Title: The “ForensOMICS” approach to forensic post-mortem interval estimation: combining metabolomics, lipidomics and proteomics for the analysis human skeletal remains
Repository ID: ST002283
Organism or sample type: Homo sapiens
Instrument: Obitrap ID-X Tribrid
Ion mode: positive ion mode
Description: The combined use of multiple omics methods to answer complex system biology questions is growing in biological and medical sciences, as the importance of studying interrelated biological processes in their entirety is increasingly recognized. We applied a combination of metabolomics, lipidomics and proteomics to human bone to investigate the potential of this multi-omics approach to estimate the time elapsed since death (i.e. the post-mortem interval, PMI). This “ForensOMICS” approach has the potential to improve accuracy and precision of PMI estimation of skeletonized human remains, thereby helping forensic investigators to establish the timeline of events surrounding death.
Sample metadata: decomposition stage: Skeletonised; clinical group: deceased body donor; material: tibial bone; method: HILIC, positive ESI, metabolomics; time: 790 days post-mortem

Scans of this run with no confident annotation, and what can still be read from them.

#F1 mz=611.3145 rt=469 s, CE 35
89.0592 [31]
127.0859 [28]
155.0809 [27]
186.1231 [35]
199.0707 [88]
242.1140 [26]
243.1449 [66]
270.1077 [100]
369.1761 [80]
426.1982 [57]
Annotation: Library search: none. No formula scored well. The spectrum may be mixed.

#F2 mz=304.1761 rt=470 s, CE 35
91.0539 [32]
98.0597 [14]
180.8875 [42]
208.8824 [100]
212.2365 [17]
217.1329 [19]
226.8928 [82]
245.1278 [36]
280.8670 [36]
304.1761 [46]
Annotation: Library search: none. No formula scored well. The spectrum may be mixed.

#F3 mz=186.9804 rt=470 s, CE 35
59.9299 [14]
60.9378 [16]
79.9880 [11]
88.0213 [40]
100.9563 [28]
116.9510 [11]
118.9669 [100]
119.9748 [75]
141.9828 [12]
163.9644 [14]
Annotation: Reads as inorganic or metal-containing ion. (p = 0.80) The spectrum may be mixed.

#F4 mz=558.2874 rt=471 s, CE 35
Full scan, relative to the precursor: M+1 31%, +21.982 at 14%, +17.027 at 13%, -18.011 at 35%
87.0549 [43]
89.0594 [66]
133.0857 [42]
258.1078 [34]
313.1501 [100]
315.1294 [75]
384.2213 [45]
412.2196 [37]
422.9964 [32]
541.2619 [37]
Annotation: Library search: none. No formula scored well.

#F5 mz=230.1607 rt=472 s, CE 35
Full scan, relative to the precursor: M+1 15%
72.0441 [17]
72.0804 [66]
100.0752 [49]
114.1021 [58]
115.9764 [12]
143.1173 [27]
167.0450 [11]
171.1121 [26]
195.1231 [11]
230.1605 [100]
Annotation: C9H20N5O2+; most likely C9H19N5O2 as [M+H]+. No structure assigned. (p = 0.72).
Chance of each structure for C9H19N5O2 [M+H]+: CC(=O)NCC(=O)NCCCCNC(=N)N (in silico): 0.09; CC(NC=O)C(=O)NCCCCNC(=N)N (in silico): 0.04; CCNC(=O)C(=O)NCCCCNC(=N)N (in silico): 0.03; something else: 0.84

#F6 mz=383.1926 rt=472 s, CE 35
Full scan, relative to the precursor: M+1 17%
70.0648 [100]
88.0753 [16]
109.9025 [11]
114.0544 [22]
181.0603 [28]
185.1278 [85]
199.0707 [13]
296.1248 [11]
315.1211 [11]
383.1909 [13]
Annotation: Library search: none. No formula scored well.

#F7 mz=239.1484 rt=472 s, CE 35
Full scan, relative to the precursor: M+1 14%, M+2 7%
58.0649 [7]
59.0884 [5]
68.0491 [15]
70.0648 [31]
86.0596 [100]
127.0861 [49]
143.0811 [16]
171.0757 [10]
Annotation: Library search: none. No formula scored well.

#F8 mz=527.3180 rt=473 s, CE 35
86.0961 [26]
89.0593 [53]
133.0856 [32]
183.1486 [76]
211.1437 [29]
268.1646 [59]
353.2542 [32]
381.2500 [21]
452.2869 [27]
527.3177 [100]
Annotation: Best ion formula, uncertain: C24H49NO9P+. The selected precursor is its M+1 isotope peak. The spectrum may be mixed.

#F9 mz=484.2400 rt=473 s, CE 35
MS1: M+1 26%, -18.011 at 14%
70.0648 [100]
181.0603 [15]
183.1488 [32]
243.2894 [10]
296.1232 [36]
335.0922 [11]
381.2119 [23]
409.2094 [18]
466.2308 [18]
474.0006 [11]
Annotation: C21H34N5O8+; most likely C21H33N5O8 as [M+H]+. No structure assigned. This scan alone may not settle the call. (p = 0.78)

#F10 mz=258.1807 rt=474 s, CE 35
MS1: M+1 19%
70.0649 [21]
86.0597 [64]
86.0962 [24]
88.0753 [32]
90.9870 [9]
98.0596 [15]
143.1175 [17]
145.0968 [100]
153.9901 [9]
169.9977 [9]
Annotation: C12H24N3O3+; most likely C12H23N3O3 as [M+H]+. No structure assigned. Likely class: Carboxylic acids and derivatives. (p = 0.90).
Chance of each structure for C12H23N3O3 [M+H]+: CC(C)CC(N)C(=O)NCC(=O)N1CCOCC1 (in silico): 0.14; 2-amino-3-methyl-N-(2-morpholin-4-yl-2-oxoethyl)pentanamide, CCC(C)C(N)C(=O)NCC(=O)N1CCOCC1: 0.04; something else: 0.82

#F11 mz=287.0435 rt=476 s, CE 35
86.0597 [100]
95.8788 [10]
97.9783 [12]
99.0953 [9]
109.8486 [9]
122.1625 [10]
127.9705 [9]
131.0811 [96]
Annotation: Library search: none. No formula scored well.

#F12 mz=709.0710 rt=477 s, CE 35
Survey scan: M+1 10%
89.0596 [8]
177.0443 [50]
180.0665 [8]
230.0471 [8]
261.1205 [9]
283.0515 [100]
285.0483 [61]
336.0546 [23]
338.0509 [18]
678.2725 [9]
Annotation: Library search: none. No formula scored well.

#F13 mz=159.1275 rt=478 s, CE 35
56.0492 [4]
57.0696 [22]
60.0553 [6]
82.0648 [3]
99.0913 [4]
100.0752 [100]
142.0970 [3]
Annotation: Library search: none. No formula scored well. The spectrum may be mixed.

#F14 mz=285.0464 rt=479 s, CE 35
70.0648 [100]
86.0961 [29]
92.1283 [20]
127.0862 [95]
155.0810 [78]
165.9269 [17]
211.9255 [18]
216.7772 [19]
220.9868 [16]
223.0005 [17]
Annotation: [M+H]+ of C10H12N4O2S2; probably Sulfaethidole, CCc1nnc(NS(=O)(=O)c2ccc(N)cc2)s1 or a near isomer. This scan alone may not settle the call. (p = 0.76).
Chance of each structure for C10H12N4O2S2 [M+H]+: Sulfaethidole, CCc1nnc(NS(=O)(=O)c2ccc(N)cc2)s1: 0.35; something else: 0.65

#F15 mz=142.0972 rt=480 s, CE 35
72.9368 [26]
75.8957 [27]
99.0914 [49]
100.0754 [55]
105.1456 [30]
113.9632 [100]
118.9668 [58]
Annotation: Best ion formula, uncertain: C6H12N3O+. Much of the strong signal is not assigned to this ion. The spectrum may be mixed.

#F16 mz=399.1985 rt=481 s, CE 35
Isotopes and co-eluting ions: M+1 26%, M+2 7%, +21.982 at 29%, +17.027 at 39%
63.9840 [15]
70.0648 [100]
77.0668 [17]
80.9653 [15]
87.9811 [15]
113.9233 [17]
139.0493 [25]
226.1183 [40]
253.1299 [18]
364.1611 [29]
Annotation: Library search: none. No formula scored well. Precursor loses H2O + NH3 to 364.1611.

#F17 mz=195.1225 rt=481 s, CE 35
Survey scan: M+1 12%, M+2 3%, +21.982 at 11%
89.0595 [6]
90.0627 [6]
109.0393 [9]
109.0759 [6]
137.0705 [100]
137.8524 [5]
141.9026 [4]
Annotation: Best ion formula, uncertain: C8H19O5+. Possibly formed in the source. Much of the strong signal is not assigned to this ion.

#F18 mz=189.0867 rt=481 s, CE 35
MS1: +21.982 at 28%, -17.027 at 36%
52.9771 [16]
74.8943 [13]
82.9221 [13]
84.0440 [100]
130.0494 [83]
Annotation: Tentatively Aceglutamide, CC(=O)NC(CCC(N)=O)C(=O)O (C7H12N2O4, [M+H]+). (p = 0.50).
Chance of each structure for C7H12N2O4 [M+H]+: Aceglutamide, CC(=O)NC(CCC(N)=O)C(=O)O: 0.50; something else: 0.50

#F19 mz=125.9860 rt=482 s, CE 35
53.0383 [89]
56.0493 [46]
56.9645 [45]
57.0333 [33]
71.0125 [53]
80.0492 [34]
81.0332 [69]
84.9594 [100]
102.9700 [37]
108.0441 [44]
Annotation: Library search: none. No formula scored well. The spectrum may be mixed.

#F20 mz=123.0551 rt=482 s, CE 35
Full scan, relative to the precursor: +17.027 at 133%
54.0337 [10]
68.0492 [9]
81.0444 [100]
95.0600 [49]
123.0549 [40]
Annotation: Likely imidazole propionate, O=C(O)CCc1c[nH]cn1 (C6H8N2O2, [M+H-H2O]+). (p = 0.81).
Chance of each structure for C6H8N2O2 [M+H-H2O]+: imidazole propionate, O=C(O)CCc1c[nH]cn1: 0.81; something else: 0.19

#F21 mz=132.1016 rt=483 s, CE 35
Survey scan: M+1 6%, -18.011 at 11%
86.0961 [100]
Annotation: C6H14NO2+; most likely C6H13NO2 as [M+H]+. No structure assigned. Likely class: Carboxylic acids and derivatives. This scan alone may not settle the call. (p = 0.78).
Chance of each structure for C6H13NO2 [M+H]+: Leucine, CC(C)CC(N)C(=O)O: 0.33; Isoleucine, CCC(C)C(N)C(=O)O: 0.05; something else: 0.62

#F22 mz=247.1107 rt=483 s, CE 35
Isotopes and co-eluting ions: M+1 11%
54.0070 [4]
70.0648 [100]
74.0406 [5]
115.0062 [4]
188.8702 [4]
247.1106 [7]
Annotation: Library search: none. Tentative formulas, best first: C10H19N2O3S+ (score 0.38, explains 54%).

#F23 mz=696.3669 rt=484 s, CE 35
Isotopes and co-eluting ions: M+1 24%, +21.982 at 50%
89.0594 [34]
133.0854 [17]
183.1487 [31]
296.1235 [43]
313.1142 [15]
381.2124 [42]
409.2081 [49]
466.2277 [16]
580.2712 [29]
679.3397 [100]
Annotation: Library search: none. No formula scored well. Precursor loses NH3 to 679.3397.

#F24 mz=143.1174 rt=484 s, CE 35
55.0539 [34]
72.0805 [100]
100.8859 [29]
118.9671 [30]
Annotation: C7H15N2O+; most likely C7H14N2O as [M+H]+. No structure assigned. (p = 0.84).
Chance of each structure for C7H14N2O [M+H]+: 2-amino-1-pyrrolidin-1-ylpropan-1-one, CC(N)C(=O)N1CCCC1: 0.08; 1-ethyl-3-(2-methylcyclopropyl)urea, CCNC(=O)NC1CC1C: 0.05; something else: 0.87

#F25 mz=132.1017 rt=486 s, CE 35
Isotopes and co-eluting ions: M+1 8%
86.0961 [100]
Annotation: [M+H]+ of C6H13NO2; a weak lead is Isoleucine, CCC(C)C(N)C(=O)O or something close to it. Likely class: Carboxylic acids and derivatives. (p = 0.53).
Chance of each structure for C6H13NO2 [M+H]+: Isoleucine, CCC(C)C(N)C(=O)O: 0.53; Leucine, CC(C)CC(N)C(=O)O: 0.09; Norleucine, CCCCC(N)C(=O)O: 0.03; something else: 0.35

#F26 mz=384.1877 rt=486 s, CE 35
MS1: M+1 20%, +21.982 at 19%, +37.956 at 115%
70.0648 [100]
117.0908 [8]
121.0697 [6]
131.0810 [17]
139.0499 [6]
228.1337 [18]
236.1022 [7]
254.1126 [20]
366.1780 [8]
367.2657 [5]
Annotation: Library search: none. No formula scored well.

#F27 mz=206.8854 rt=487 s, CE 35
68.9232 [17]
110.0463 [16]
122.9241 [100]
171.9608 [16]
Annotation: Reads as inorganic or metal-containing ion. (p = 0.65)

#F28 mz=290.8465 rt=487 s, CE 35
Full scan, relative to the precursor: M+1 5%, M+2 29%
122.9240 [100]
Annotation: Reads as inorganic or metal-containing ion. (p = 0.65)

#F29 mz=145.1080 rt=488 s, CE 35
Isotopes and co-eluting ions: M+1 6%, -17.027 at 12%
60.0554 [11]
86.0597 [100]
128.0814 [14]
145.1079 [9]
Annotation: Likely 4-guanidinobutanamide, NC(=O)CCCN=C(N)N (C5H12N4O, [M+H]+). (p = 0.82).
Chance of each structure for C5H12N4O [M+H]+: 4-guanidinobutanamide, NC(=O)CCCN=C(N)N: 0.82; something else: 0.18

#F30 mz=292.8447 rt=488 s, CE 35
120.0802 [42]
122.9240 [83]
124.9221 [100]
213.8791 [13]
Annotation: Reads as inorganic or metal-containing ion. (p = 0.80)

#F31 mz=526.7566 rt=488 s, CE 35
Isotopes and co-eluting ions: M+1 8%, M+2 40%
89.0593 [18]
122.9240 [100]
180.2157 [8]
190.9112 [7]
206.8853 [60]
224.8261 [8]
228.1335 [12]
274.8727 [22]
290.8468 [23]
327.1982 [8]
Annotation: Reads as inorganic or metal-containing ion. (p = 0.80)

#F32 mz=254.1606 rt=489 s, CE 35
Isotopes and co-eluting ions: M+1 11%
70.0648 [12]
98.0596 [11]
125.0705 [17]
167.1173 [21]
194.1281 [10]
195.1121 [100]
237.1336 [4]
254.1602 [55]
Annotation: [M+H]+ of C11H19N5O2; a weak lead is Verpacamide A, NC(N)=NCCCC1NC(=O)C2CCCN2C1=O or something close to it. Likely class: Carboxylic acids and derivatives. (p = 0.60).
Chance of each structure for C11H19N5O2 [M+H]+: Verpacamide A, NC(N)=NCCCC1NC(=O)C2CCCN2C1=O: 0.60; something else: 0.40

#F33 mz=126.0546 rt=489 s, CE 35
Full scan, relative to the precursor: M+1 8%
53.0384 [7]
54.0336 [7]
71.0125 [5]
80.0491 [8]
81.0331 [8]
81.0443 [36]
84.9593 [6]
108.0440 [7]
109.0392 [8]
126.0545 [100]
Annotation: C6H8NO2+; most likely C6H7NO2 as [M+H]+. No structure assigned.

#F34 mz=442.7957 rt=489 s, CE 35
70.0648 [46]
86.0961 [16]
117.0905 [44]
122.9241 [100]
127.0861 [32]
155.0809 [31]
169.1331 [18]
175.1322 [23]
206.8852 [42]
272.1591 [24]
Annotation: Reads as inorganic or metal-containing ion. This scan alone may not settle the call. (p = 0.78) The spectrum may be mixed.
